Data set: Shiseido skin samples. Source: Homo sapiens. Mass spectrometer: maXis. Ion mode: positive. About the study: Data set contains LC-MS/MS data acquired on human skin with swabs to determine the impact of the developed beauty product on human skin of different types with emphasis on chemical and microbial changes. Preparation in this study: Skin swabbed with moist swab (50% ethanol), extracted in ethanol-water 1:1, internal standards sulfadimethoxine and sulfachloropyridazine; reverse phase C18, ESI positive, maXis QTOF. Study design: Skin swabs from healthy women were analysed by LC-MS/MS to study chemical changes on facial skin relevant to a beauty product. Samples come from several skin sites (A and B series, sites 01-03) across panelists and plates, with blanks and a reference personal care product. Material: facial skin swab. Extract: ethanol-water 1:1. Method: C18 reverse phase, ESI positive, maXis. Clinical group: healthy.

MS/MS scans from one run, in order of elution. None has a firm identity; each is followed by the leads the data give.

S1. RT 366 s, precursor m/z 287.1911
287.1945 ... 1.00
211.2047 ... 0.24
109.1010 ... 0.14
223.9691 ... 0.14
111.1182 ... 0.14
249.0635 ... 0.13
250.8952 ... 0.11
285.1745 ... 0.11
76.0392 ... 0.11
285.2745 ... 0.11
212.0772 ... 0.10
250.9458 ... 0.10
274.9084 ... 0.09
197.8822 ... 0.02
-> By mass alone: 111.1182 C8H15+, 76.0392 C2H6NO2+. No confident formula. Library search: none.

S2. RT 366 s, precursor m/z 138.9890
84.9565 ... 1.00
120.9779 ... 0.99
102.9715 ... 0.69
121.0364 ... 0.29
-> Reads as inorganic or metal-containing ion. Estimated probability 0.80.

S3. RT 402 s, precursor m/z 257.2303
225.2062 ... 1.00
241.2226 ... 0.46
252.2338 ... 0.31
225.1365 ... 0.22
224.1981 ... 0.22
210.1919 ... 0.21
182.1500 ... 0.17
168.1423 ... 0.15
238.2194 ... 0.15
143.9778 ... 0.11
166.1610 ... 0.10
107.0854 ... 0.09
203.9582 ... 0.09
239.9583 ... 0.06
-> Mass differences fit CH4O to 225.2062. No confident formula. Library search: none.

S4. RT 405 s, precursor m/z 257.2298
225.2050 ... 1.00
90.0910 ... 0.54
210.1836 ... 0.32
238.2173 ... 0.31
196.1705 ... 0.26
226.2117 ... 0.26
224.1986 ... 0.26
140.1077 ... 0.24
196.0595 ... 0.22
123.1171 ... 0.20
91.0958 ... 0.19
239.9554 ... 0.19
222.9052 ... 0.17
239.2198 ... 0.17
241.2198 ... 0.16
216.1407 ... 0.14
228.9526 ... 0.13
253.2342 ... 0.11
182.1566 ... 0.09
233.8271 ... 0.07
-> Mass differences fit H2O to 239.2198, CH4O to 225.2050. By mass alone: 90.0910 C4H12NO+. No confident formula. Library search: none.

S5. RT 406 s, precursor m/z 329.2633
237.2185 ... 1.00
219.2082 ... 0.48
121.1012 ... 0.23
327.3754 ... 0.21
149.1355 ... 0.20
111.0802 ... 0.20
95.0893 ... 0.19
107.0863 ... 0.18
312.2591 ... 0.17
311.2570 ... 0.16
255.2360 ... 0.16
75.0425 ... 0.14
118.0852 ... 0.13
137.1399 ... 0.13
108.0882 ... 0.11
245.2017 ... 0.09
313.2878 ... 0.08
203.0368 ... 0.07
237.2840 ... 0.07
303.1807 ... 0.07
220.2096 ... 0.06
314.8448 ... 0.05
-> By mass alone: 118.0852 C5H12NO2+, 107.0863 C8H11+, 75.0425 C3H7O2+. No confident formula. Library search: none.

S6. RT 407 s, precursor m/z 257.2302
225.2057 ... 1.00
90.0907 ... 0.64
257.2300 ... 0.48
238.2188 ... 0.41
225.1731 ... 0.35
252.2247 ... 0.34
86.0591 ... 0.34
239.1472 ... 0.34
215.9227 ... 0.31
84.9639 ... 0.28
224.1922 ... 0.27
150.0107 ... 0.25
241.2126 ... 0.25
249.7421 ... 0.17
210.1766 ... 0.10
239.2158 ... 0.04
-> Mass differences fit CH4O to 225.2057. By mass alone: 90.0907 C4H12NO+, 86.0591 C4H8NO+. No confident formula. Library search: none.

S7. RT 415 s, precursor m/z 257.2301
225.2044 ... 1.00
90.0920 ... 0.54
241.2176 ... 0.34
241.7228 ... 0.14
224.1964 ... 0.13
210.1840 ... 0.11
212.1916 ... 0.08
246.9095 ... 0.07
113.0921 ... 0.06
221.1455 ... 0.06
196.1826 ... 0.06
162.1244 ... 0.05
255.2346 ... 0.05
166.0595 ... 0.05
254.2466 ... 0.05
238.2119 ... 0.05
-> Mass differences fit CH4O to 225.2044. By mass alone: 90.0920 C4H12NO+. No confident formula. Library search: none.

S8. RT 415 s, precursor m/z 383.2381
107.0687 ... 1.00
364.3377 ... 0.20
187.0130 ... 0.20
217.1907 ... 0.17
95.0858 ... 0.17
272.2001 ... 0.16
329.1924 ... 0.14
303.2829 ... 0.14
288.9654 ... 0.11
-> Mass differences fit SO3 to 303.2829. By mass alone: 107.0687 C4H11O3+. Tentative formulas, best first: C20H35N2O3S+ 0.11. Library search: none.

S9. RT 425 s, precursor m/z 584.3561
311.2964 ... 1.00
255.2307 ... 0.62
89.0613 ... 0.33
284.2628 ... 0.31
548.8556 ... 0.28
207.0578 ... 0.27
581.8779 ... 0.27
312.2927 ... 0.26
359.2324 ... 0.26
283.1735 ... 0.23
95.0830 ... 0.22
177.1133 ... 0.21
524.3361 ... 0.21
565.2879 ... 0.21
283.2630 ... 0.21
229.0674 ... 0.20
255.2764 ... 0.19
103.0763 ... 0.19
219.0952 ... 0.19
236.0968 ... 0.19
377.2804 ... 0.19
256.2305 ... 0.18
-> Mass differences fit C2H4O2 to 524.3361. By mass alone: 89.0613 C4H9O2+. Commonly read as 89.0613 (polyethylene glycol unit), though other structures fit. Tentative formulas, best first: C27H55NO10P+ 0.10. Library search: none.

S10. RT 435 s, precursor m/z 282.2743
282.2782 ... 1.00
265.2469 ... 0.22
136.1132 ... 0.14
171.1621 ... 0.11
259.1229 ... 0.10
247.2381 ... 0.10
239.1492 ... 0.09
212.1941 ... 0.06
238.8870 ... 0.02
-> Mass differences fit NH3 to 265.2469, H2O + NH3 to 247.2381. No confident formula. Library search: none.

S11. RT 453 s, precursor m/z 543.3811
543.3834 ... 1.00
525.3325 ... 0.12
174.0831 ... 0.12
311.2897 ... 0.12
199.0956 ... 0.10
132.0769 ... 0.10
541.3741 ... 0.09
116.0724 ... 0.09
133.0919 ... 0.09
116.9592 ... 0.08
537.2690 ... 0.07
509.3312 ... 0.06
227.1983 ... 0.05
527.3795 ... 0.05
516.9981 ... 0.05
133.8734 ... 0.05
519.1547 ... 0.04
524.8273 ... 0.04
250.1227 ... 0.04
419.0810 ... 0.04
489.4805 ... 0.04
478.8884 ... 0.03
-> Ion formula probably C28H56NaO8+. Another ion of the same compound would help confirm this.

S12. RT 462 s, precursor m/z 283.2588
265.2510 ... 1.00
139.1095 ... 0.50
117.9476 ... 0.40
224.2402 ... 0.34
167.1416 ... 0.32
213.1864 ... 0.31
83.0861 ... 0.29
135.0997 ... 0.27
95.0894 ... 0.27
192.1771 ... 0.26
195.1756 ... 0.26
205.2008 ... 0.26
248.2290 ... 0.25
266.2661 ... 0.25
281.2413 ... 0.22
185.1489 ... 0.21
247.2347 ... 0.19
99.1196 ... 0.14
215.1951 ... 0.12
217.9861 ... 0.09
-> Mass differences fit C5H8 to 215.1951. By mass alone: 83.0861 C6H11+. No confident formula. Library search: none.

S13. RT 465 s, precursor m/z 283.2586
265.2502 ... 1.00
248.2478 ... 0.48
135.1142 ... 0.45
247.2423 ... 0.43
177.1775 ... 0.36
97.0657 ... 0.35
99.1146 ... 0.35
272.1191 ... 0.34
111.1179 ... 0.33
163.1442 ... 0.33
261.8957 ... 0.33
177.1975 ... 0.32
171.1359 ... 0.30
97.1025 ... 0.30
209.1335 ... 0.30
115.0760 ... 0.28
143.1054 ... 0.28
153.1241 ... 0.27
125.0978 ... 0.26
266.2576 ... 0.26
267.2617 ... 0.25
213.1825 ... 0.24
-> Mass differences fit H2O to 265.2502. No confident formula. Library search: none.

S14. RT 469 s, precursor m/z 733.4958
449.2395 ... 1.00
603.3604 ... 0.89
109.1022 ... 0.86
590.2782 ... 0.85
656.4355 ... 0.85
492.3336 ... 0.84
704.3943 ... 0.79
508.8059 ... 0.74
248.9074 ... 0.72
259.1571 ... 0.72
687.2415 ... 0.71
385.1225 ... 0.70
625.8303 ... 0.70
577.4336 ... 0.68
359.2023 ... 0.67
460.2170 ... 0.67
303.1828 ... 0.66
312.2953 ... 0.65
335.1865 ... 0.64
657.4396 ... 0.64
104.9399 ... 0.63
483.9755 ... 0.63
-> By mass alone: 109.1022 C8H13+. No confident formula. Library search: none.

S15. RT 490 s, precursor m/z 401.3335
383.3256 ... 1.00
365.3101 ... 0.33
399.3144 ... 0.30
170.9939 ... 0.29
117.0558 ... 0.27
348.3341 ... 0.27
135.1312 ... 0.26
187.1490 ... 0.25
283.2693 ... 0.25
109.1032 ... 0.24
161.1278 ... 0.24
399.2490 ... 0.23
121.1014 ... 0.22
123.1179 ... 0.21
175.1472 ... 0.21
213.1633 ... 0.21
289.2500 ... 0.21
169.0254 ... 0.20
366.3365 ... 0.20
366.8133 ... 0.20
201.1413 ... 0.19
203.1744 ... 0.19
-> Mass differences fit H2O to 383.3256, 2 H2O to 365.3101. By mass alone: 123.1179 C9H15+, 109.1032 C8H13+. No confident formula. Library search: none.
